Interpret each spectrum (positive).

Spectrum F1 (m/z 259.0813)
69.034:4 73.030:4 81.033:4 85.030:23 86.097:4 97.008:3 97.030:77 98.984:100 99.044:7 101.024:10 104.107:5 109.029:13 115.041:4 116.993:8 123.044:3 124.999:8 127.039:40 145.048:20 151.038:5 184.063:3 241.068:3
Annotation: Neutral losses: C5H8O4 to 127.039, C6H10O5 to 97.030. Tentative composition C11H15O7+. Much of the strong signal is not assigned to this ion. It comes off at 20 s.

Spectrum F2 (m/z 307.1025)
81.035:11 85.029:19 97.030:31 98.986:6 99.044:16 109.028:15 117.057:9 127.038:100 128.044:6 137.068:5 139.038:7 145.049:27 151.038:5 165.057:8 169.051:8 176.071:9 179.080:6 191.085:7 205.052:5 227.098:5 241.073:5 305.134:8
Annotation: Neutral losses: C6H10O5 to 145.049, C6H12O6 to 127.038. Tentative composition C12H19O9+. This ion alone may not settle the call. It comes off at 21 s.

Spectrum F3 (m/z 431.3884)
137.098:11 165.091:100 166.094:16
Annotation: Formula candidates: C29H51O2+ (score 0.70, explains 50%). The first would be C29H50O2 as [M+H]+. It comes off at 97 s.

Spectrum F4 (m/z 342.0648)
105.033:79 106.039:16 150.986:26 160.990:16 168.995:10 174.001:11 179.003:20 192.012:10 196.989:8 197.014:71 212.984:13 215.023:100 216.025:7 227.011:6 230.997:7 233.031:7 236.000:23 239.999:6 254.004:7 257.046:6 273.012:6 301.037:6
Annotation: Formula candidates: C14H16NO7S+ (score 0.47, explains 89%). It comes off at 213 s.

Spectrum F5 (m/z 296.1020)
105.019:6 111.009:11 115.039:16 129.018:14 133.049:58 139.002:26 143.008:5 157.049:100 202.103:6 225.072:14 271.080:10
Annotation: Fragments with one fitting formula: 115.039 C5H7O3+, 111.009 C5H3O3+, 105.019 C3H5O4+. It comes off at 287 s.

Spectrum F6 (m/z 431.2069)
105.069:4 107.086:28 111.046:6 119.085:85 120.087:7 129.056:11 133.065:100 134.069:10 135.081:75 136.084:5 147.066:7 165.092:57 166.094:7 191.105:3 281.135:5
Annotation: Peaks explained: 133.065 C9H9O+, 119.085 C9H11+. Tentative composition C24H31O7+. It comes off at 375 s.

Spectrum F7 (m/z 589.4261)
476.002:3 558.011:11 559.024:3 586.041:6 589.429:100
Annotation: Tentative composition C30H62NaO9+. This ion alone may not settle the call. It comes off at 506 s.

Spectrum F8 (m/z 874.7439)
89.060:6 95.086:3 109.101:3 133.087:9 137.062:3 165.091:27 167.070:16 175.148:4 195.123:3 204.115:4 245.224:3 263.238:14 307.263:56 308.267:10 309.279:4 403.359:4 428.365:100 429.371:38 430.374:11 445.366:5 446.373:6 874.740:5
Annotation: Fragments with one fitting formula: 89.060 C4H9O2+. It comes off at 639 s.

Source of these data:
Source given for the study: food metagenome
Mass spectrometer: maXis
Method: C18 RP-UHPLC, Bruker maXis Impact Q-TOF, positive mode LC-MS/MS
Extract: ethanol
Material: food and beverage
Data set: Global Foodomics dataset 3500
